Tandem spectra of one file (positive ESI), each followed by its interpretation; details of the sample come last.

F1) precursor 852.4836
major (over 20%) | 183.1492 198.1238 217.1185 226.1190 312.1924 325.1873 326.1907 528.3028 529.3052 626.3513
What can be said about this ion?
Not annotated. It comes off at 3.9 min.

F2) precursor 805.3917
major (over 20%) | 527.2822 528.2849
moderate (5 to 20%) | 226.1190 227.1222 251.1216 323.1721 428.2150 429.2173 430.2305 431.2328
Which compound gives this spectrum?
C37H57N8O10S+; most likely C37H56N8O10S as [M+H]+. No structure assigned. A better scan would help confirm this. It comes off at 4.2 min.
Chance of each structure for C37H56N8O10S [M+H]+: CSCCC(N)C(=O)NC(Cc1ccccc1)C(=O)N1CCCC1C(=O)N1CCCC1C(=O)NC(CCC(N)=O)C(=O)NC(CO)C(=O)NC(C(=O)O)C(C)C (in silico): 15% | something else: 85%
Annotated peaks: 226.1190 = C10H16N3O3+

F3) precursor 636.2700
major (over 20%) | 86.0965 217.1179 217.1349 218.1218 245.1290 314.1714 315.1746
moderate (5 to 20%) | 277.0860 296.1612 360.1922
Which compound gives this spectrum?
C29H42N5O9S+; most likely C29H41N5O9S as [M+H]+. No structure assigned. It comes off at 3.8 min.
Annotated peaks: 86.0965 = C5H12N+ | 217.1179 = C9H17N2O4+ | 218.1218 = C10H20NO2S+ | 245.1290 = C14H17N2O2+ | 296.1612 = C14H22N3O4+ | 314.1714 = C14H24N3O5+

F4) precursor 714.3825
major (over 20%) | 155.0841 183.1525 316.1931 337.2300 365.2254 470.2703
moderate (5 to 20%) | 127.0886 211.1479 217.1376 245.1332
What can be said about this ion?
C35H52N7O9+; most likely C35H51N7O9 as [M+H]+. No structure assigned. A better scan would help confirm this. It comes off at 4.2 min.
Chance of each structure for C35H51N7O9 [M+H]+: CCC(C)C(NC(=O)C1CCCN1C(=O)CNC(=O)C1CCCN1C(=O)C(Cc1ccccc1)NC(=O)C1CCCN1)C(=O)NC(CO)C(=O)O (in silico): 11% | something else: 89%
Annotated peaks: 211.1479 = C16H19+ | 245.1332 = C19H17+ | 316.1931 = C8H26N7O6+ | 365.2254 = C28H29+ | 470.2703 = C31H36NO3+

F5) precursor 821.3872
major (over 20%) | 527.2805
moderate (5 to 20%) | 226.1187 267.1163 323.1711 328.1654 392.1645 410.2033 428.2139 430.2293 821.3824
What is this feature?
C37H57N8O11S+; most likely C37H56N8O11S as [M+H]+. No structure assigned. A better scan would help confirm this. It comes off at 3.9 min.
Annotated peaks: 226.1187 = C10H16N3O3+ | 821.3824 = C37H57N8O11S+ (precursor)

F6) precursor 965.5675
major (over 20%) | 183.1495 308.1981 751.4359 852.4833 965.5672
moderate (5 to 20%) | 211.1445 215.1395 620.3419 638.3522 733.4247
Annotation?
[M+H]+ of C45H76N10O13; a weak lead is CCC(C)C(N)C(=O)N1CCCC1C(=O)N1CCCC1C(=O)NC(CC(C)C)C(=O)NC(C(=O)NC(CCC(N)=O)C(=O)NC(C(=O)N1CCCC1C(=O)NC(C(=O)O)C(C)C)C(C)O)C(C)O or something close to it. Class: Polypeptides. It comes off at 4.3 min.
Chance of each structure for C45H76N10O13 [M+H]+: CCC(C)C(N)C(=O)N1CCCC1C(=O)N1CCCC1C(=O)NC(CC(C)C)C(=O)NC(C(=O)NC(CCC(N)=O)C(=O)NC(C(=O)N1CCCC1C(=O)NC(C(=O)O)C(C)C)C(C)O)C(C)O: 10% | something else: 90%
Annotated peaks: 183.1495 = C10H19N2O+ | 211.1445 = C11H19N2O2+ | 215.1395 = C10H19N2O3+ | 308.1981 = C16H26N3O3+ | 965.5672 = C45H77N10O13+ (precursor)

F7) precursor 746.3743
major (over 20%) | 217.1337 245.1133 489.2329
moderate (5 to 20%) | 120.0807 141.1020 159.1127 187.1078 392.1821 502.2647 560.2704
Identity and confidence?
By mass alone: 159.1127 C7H15N2O2+, 120.0807 C8H10N+. It comes off at 4.0 min.

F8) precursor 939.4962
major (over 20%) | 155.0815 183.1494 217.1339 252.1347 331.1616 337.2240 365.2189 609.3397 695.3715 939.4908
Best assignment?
C45H67N10O12+; most likely C45H66N10O12 as [M+H]+. No structure assigned. It comes off at 4.3 min.
Annotated peaks: 155.0815 = C7H11N2O2+ | 183.1494 = C10H19N2O+ | 217.1339 = C13H17N2O+ | 252.1347 = C12H18N3O3+ | 337.2240 = C17H29N4O3+ | 939.4908 = C45H67N10O12+ (precursor)

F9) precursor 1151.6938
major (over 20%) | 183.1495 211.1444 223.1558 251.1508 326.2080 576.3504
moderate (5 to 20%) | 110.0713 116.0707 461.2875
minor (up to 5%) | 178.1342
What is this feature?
Composition C56H91N14O12+; not identified further. It comes off at 3.7 min.
Annotated peaks: 110.0713 = C5H8N3+ | 116.0707 = C5H10NO2+ | 178.1342 = C10H16N3+ | 183.1495 = C10H19N2O+ | 211.1444 = C11H19N2O2+ | 223.1558 = C11H19N4O+ | 251.1508 = C12H19N4O2+

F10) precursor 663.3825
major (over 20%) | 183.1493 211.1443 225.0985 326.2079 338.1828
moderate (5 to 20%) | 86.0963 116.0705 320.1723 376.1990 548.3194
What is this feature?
By mass alone: 116.0705 C5H10NO2+, 86.0963 C5H12N+. It comes off at 3.8 min.

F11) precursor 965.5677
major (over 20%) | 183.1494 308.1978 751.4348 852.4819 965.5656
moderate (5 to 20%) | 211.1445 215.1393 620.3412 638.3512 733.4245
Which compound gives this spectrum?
[M+H]+ of C45H76N10O13; a weak lead is CCC(C)C(N)C(=O)N1CCCC1C(=O)N1CCCC1C(=O)NC(CC(C)C)C(=O)NC(C(=O)NC(CCC(N)=O)C(=O)NC(C(=O)N1CCCC1C(=O)NC(C(=O)O)C(C)C)C(C)O)C(C)O or something close to it. Class: Polypeptides. It comes off at 4.4 min.
Chance of each structure for C45H76N10O13 [M+H]+: CCC(C)C(N)C(=O)N1CCCC1C(=O)N1CCCC1C(=O)NC(CC(C)C)C(=O)NC(C(=O)NC(CCC(N)=O)C(=O)NC(C(=O)N1CCCC1C(=O)NC(C(=O)O)C(C)C)C(C)O)C(C)O: 10% | something else: 90%
Annotated peaks: 183.1494 = C10H19N2O+ | 211.1445 = C11H19N2O2+ | 215.1393 = C10H19N2O3+ | 308.1978 = C16H26N3O3+ | 852.4819 = C39H66N9O12+ | 965.5656 = C45H77N10O13+ (precursor)

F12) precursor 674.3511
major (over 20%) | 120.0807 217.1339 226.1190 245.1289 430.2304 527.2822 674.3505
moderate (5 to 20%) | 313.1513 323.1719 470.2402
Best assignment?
Likely CC(C)C(NC(=O)C(CO)NC(=O)C(CCC(N)=O)NC(=O)C1CCCN1C(=O)C1CCCN1C(=O)C(N)Cc1ccccc1)C(=O)O or a close isomer (C32H47N7O9, [M+H]+). It comes off at 4.0 min.
Chance of each structure for C32H47N7O9 [M+H]+: CC(C)C(NC(=O)C(CO)NC(=O)C(CCC(N)=O)NC(=O)C1CCCN1C(=O)C1CCCN1C(=O)C(N)Cc1ccccc1)C(=O)O: 75% | something else: 25%
Annotated peaks: 120.0807 = C8H10N+ | 217.1339 = C13H17N2O+ | 226.1190 = C10H16N3O3+ | 245.1289 = C14H17N2O2+ | 313.1513 = C13H21N4O5+ | 323.1719 = C15H23N4O4+ | 430.2304 = C18H32N5O7+ | 527.2822 = C23H39N6O8+ | 674.3505 = C32H48N7O9+ (precursor)

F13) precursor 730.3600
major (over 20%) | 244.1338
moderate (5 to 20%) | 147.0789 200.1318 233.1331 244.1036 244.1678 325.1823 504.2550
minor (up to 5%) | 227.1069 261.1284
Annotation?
C35H52N7O8S+; most likely C35H51N7O8S as [M+H]+. No structure assigned. A better scan would help confirm this. It comes off at 4.4 min.
Chance of each structure for C35H51N7O8S [M+H]+: CSCCC(NC(=O)C1CCC(=O)N1)C(=O)N1CCCC1C(=O)NC(Cc1ccccc1)C(=O)N1CCCC1C(=O)NC(CCCCN)C(=O)O (in silico): 19% | something else: 81%
Annotated peaks: 147.0789 = C8H9N3+• | 200.1318 = C13H16N2+• | 233.1331 = C18H17+ | 261.1284 = C19H17O+

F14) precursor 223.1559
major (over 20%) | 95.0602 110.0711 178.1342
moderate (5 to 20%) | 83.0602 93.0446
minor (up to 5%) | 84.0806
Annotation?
[M+H]+ of C11H18N4O; a weak lead is 2-amino-N-cyclopentyl-3-(1H-imidazol-5-yl)propanamide, NC(Cc1cnc[nH]1)C(=O)NC1CCCC1 or something close to it. Class: Carboxylic acids and derivatives. It comes off at 3.7 min.
Chance of each structure for C11H18N4O [M+H]+: 2-amino-N-cyclopentyl-3-(1H-imidazol-5-yl)propanamide, NC(Cc1cnc[nH]1)C(=O)NC1CCCC1: 12% | 2-(cyclopentylamino)-3-(1H-imidazol-5-yl)propanamide, NC(=O)C(Cc1cnc[nH]1)NC1CCCC1: 11% | 2-amino-3-(1H-imidazol-5-yl)-1-piperidin-1-ylpropan-1-one, NC(Cc1cnc[nH]1)C(=O)N1CCCCC1: 5% | something else: 72%
Annotated peaks: 83.0602 = C4H7N2+ | 84.0806 = C5H10N+ | 93.0446 = C5H5N2+ | 95.0602 = C5H7N2+ | 110.0711 = C5H8N3+ | 178.1342 = C10H16N3+ (loss of CH3NO)

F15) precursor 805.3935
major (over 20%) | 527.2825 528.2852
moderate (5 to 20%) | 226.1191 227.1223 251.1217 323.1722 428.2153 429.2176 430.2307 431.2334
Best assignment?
C37H57N8O10S+; most likely C37H56N8O10S as [M+H]+. No structure assigned. A better scan would help confirm this. It comes off at 3.9 min.
Chance of each structure for C37H56N8O10S [M+H]+: CSCCC(N)C(=O)NC(Cc1ccccc1)C(=O)N1CCCC1C(=O)N1CCCC1C(=O)NC(CCC(N)=O)C(=O)NC(CO)C(=O)NC(C(=O)O)C(C)C (in silico): 15% | something else: 85%
Annotated peaks: 226.1191 = C10H16N3O3+

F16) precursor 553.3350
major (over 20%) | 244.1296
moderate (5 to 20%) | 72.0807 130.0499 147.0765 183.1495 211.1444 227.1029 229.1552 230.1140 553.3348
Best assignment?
[M+H]+ of C26H44N6O7; a weak lead is CC(C)CC(N)C(=O)N1CCCC1C(=O)NC(C(=O)N1CCCC1C(=O)NC(CCC(N)=O)C(=O)O)C(C)C or something close to it. It comes off at 4.0 min.
Chance of each structure for C26H44N6O7 [M+H]+: CC(C)CC(N)C(=O)N1CCCC1C(=O)NC(C(=O)N1CCCC1C(=O)NC(CCC(N)=O)C(=O)O)C(C)C: 51% | CCC(C)C(N)C(=O)N1CCCC1C(=O)NC(C(=O)N1CCCC1C(=O)NC(CCC(N)=O)C(=O)O)C(C)C (in silico): 7% | something else: 42%
Annotated peaks: 72.0807 = C4H10N+ | 130.0499 = C5H8NO3+ | 147.0765 = C5H11N2O3+ | 183.1495 = C10H19N2O+ | 211.1444 = C11H19N2O2+ | 227.1029 = C10H15N2O4+ | 229.1552 = C11H21N2O3+ | 230.1140 = C9H16N3O4+ | 244.1296 = C10H18N3O4+ | 553.3348 = C26H45N6O7+ (precursor)

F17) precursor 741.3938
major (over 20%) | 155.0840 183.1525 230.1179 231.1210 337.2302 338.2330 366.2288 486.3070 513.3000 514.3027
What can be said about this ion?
C36H53N8O9+; most likely C36H52N8O9 as [M+H]+. No structure assigned. It comes off at 4.1 min.
Chance of each structure for C36H52N8O9 [M+H]+: CCC(C)C(NC(=O)C1CCCN1C(=O)CNC(=O)C1CCCN1C(=O)C(N)Cc1ccccc1)C(=O)N1CCCC1C(=O)NC(CC(N)=O)C(=O)O: 47% | something else: 53%
Annotated peaks: 230.1179 = C14H16NO2+ | 231.1210 = C7H15N6O3+ | 337.2302 = C11H29N8O4+

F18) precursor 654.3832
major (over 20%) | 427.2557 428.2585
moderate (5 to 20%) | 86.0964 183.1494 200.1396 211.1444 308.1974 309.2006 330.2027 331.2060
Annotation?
[M+H]+ of C30H51N7O9; a weak lead is CCC(C)C(NC(=O)C(N)CC(N)=O)C(=O)N1CCCC1C(=O)N1CCCC1C(=O)NC(CC(C)C)C(=O)NC(C(=O)O)C(C)O or something close to it. Class: Polypeptides. It comes off at 3.9 min.
Chance of each structure for C30H51N7O9 [M+H]+: CCC(C)C(NC(=O)C(N)CC(N)=O)C(=O)N1CCCC1C(=O)N1CCCC1C(=O)NC(CC(C)C)C(=O)NC(C(=O)O)C(C)O: 37% | CC(C)CC(NC(=O)C1CCCN1C(=O)C1CCCN1C(=O)C(CC(C)C)NC(=O)C(N)CC(N)=O)C(=O)NC(C(=O)O)C(C)O: 6% | something else: 57%
Annotated peaks: 86.0964 = C5H12N+ | 183.1494 = C10H19N2O+ | 200.1396 = C9H18N3O2+ | 211.1444 = C11H19N2O2+ | 308.1974 = C16H26N3O3+ | 331.2060 = C24H27O+ | 427.2557 = C20H35N4O6+

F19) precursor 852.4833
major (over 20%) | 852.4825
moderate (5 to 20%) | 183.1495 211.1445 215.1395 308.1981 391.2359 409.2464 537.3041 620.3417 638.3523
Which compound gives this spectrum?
C39H66N9O12+; most likely C39H65N9O12 as [M+H]+. No structure assigned. It comes off at 4.3 min.
Annotated peaks: 183.1495 = C10H19N2O+ | 211.1445 = C11H19N2O2+ | 215.1395 = C10H19N2O3+ | 308.1981 = C16H26N3O3+ | 852.4825 = C39H66N9O12+ (precursor)

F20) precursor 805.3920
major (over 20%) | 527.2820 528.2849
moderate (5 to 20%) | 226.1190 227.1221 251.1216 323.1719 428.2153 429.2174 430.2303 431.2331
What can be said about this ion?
C37H57N8O10S+; most likely C37H56N8O10S as [M+H]+. No structure assigned. A better scan would help confirm this. It comes off at 3.8 min.
Chance of each structure for C37H56N8O10S [M+H]+: CSCCC(N)C(=O)NC(Cc1ccccc1)C(=O)N1CCCC1C(=O)N1CCCC1C(=O)NC(CCC(N)=O)C(=O)NC(CO)C(=O)NC(C(=O)O)C(C)C (in silico): 15% | something else: 85%
Annotated peaks: 226.1190 = C10H16N3O3+

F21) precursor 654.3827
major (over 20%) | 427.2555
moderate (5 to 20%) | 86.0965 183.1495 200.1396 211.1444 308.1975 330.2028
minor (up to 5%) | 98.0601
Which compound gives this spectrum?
[M+H]+ of C30H51N7O9; a weak lead is CCC(C)C(NC(=O)C(N)CC(N)=O)C(=O)N1CCCC1C(=O)N1CCCC1C(=O)NC(CC(C)C)C(=O)NC(C(=O)O)C(C)O or something close to it. It comes off at 3.9 min.
Chance of each structure for C30H51N7O9 [M+H]+: CCC(C)C(NC(=O)C(N)CC(N)=O)C(=O)N1CCCC1C(=O)N1CCCC1C(=O)NC(CC(C)C)C(=O)NC(C(=O)O)C(C)O: 37% | CC(C)CC(NC(=O)C1CCCN1C(=O)C1CCCN1C(=O)C(CC(C)C)NC(=O)C(N)CC(N)=O)C(=O)NC(C(=O)O)C(C)O: 6% | something else: 57%
Annotated peaks: 86.0965 = C5H12N+ | 98.0601 = C5H8NO+ | 183.1495 = C10H19N2O+ | 200.1396 = C9H18N3O2+ | 211.1444 = C11H19N2O2+ | 308.1975 = C16H26N3O3+ | 427.2555 = C20H35N4O6+

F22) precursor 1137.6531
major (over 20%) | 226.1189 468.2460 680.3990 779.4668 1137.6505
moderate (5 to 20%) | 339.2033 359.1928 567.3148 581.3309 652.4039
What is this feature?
C52H89N12O16+; most likely C26H44N6O8 as [2M+H]+. No structure assigned. Another ion of the same compound would help confirm this. It comes off at 4.0 min.
Annotated peaks: 226.1189 = C10H16N3O3+ | 1137.6505 = C52H89N12O16+ (precursor)

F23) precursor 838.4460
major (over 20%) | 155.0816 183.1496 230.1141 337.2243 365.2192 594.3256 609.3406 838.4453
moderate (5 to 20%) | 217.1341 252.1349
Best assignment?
[M+H]+ of C41H59N9O10; a weak lead is CCC(C)C(NC(=O)C1CCCN1C(=O)CNC(=O)C1CCCN1C(=O)C(Cc1ccccc1)NC(=O)C1CCCN1)C(=O)N1CCCC1C(=O)NC(CC(N)=O)C(=O)O or something close to it. It comes off at 4.2 min.
Chance of each structure for C41H59N9O10 [M+H]+: CCC(C)C(NC(=O)C1CCCN1C(=O)CNC(=O)C1CCCN1C(=O)C(Cc1ccccc1)NC(=O)C1CCCN1)C(=O)N1CCCC1C(=O)NC(CC(N)=O)C(=O)O: 50% | CC(C)CC(NC(=O)C1CCCN1C(=O)CNC(=O)C1CCCN1C(=O)C(Cc1ccccc1)NC(=O)C1CCCN1)C(=O)N1CCCC1C(=O)NC(CC(N)=O)C(=O)O (in silico): 5% | something else: 45%
Annotated peaks: 155.0816 = C7H11N2O2+ | 183.1496 = C10H19N2O+ | 217.1341 = C13H17N2O+ | 252.1349 = C12H18N3O3+ | 337.2243 = C17H29N4O3+ | 838.4453 = C41H60N9O10+ (precursor)

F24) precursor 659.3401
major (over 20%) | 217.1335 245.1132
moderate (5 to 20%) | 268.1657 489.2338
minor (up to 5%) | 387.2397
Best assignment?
Likely CC(NC(=O)C(N)C(C)C)C(=O)N1CCCC1C(=O)NC(Cc1ccccc1)C(=O)N1CCCC1C(=O)NC(CCC(=O)O)C(=O)O or a close isomer (C32H46N6O9, [M+H]+). Class: Carboxylic acids and derivatives. It comes off at 3.8 min.
Chance of each structure for C32H46N6O9 [M+H]+: CC(NC(=O)C(N)C(C)C)C(=O)N1CCCC1C(=O)NC(Cc1ccccc1)C(=O)N1CCCC1C(=O)NC(CCC(=O)O)C(=O)O: 79% | something else: 21%
Annotated peaks: 217.1335 = C13H17N2O+ | 245.1132 = C10H17N2O5+ | 268.1657 = C13H22N3O3+ | 489.2338 = C24H33N4O7+

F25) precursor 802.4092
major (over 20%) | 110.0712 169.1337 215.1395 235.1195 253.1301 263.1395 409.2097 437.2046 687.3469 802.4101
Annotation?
C37H56N9O11+; most likely C37H55N9O11 as [M+H]+. No structure assigned. It comes off at 3.7 min.
Annotated peaks: 110.0712 = C5H8N3+ | 169.1337 = C9H17N2O+ | 215.1395 = C10H19N2O3+ | 235.1195 = C11H15N4O2+ | 253.1301 = C11H17N4O3+ | 263.1395 = C14H19N2O3+ | 802.4101 = C37H56N9O11+ (precursor)

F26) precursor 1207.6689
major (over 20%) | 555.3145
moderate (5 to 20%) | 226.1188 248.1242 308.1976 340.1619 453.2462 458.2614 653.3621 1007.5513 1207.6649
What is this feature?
Best ion formula, uncertain: C54H91N14O17+. Much of the strong signal is not assigned to this ion. It comes off at 4.3 min.

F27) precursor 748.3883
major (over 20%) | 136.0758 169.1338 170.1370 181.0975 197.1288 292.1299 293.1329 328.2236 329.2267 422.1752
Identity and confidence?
[M+H]+ of C35H53N7O11; a weak lead is CC(C)CC(NC(=O)C(NC(=O)C1CCCN1C(=O)C(CCC(=O)O)NC(=O)C(CCC(N)=O)NC(=O)C(N)Cc1ccc(O)cc1)C(C)C)C(=O)O or something close to it. It comes off at 4.0 min.
Chance of each structure for C35H53N7O11 [M+H]+: CC(C)CC(NC(=O)C(NC(=O)C1CCCN1C(=O)C(CCC(=O)O)NC(=O)C(CCC(N)=O)NC(=O)C(N)Cc1ccc(O)cc1)C(C)C)C(=O)O: 51% | something else: 49%
Annotated peaks: 136.0758 = C8H10NO+ | 169.1338 = C9H17N2O+ | 181.0975 = C9H13N2O2+ | 197.1288 = C10H17N2O2+ | 293.1329 = C23H17+ | 329.2267 = C25H29+ | 422.1752 = C14H26N6O9+•

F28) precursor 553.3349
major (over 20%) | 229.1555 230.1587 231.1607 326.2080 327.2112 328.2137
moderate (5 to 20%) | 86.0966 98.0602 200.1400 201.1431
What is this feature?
[M+H]+ of C26H44N6O7; a weak lead is CCC(C)C(NC(=O)C(N)CC(N)=O)C(=O)N1CCCC1C(=O)N1CCCC1C(=O)NC(CC(C)C)C(=O)O or something close to it. A better scan would help confirm this. It comes off at 4.2 min.
Chance of each structure for C26H44N6O7 [M+H]+: CCC(C)C(NC(=O)C(N)CC(N)=O)C(=O)N1CCCC1C(=O)N1CCCC1C(=O)NC(CC(C)C)C(=O)O: 30% | CCC(C)C(NC(=O)C1CCCN1C(=O)C1CCCN1C(=O)C(NC(=O)C(N)CC(N)=O)C(C)CC)C(=O)O (in silico): 9% | something else: 61%
Annotated peaks: 86.0966 = C5H12N+ | 98.0602 = C5H8NO+ | 200.1400 = C9H18N3O2+ | 229.1555 = C11H21N2O3+ | 231.1607 = C13H19N4+ | 326.2080 = C16H28N3O4+ | 328.2137 = C18H26N5O+

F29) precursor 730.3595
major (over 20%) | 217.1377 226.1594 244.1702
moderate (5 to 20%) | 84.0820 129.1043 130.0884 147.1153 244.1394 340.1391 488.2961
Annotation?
C35H52N7O8S+; most likely C35H51N7O8S as [M+H]+. No structure assigned. It comes off at 4.3 min.
Chance of each structure for C35H51N7O8S [M+H]+: CSCCC(NC(=O)C1CCC(=O)N1)C(=O)N1CCCC1C(=O)NC(Cc1ccccc1)C(=O)N1CCCC1C(=O)NC(CCCCN)C(=O)O (in silico): 20% | something else: 80%
Annotated peaks: 217.1377 = C10H21N2OS+ | 226.1594 = C16H20N+ | 244.1702 = C16H22NO+

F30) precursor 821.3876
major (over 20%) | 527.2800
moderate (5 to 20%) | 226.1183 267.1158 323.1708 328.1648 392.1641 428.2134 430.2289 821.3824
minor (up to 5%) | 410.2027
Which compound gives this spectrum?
C37H57N8O11S+; most likely C37H56N8O11S as [M+H]+. No structure assigned. A better scan would help confirm this. It comes off at 4.0 min.
Chance of each structure for C37H56N8O11S [M+H]+: CC(C)C(NC(=O)C(CO)NC(=O)C(CCC(N)=O)NC(=O)C1CCCN1C(=O)C1CCCN1C(=O)C(Cc1ccccc1)NC(=O)C(N)CCS(C)=O)C(=O)O (in silico): 10% | something else: 90%
Annotated peaks: 226.1183 = C10H16N3O3+ | 821.3824 = C37H57N8O11S+ (precursor)

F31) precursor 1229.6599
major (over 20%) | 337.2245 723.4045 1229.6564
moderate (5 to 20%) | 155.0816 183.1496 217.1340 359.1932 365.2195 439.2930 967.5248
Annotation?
By mass alone: 155.0816 C7H11N2O2+. It comes off at 4.4 min.

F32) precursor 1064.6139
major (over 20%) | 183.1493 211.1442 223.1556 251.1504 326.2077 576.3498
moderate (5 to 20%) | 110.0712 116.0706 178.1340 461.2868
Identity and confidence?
By mass alone: 116.0706 C5H10NO2+, 110.0712 C5H8N3+. It comes off at 3.6 min.

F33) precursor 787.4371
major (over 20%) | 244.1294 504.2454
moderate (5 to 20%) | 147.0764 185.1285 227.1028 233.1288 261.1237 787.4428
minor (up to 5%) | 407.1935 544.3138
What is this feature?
C38H59N8O10+; most likely C38H58N8O10 as [M+H]+. No structure assigned. It comes off at 3.8 min.
Annotated peaks: 147.0764 = C5H11N2O3+ | 185.1285 = C9H17N2O2+ | 227.1028 = C10H15N2O4+ | 233.1288 = C13H17N2O2+ | 244.1294 = C10H18N3O4+ | 261.1237 = C14H17N2O3+ | 504.2454 = C24H34N5O7+ | 787.4428 = C38H59N8O10+ (precursor)

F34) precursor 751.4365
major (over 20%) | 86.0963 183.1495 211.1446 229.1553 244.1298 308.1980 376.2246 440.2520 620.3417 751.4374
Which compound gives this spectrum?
Best ion formula, uncertain: C35H59N8O10+. It comes off at 4.3 min.
Annotated peaks: 86.0963 = C5H12N+ | 183.1495 = C10H19N2O+ | 211.1446 = C11H19N2O2+ | 229.1553 = C11H21N2O3+ | 308.1980 = C16H26N3O3+ | 751.4374 = C35H59N8O10+ (precursor)

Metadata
Species: Escherichia coli
Mass spectrometer: Orbitrap ID-X
Extract: XAD resin
Medium: LB
Method: Orbitrap ID-X LC-MS/MS
Project: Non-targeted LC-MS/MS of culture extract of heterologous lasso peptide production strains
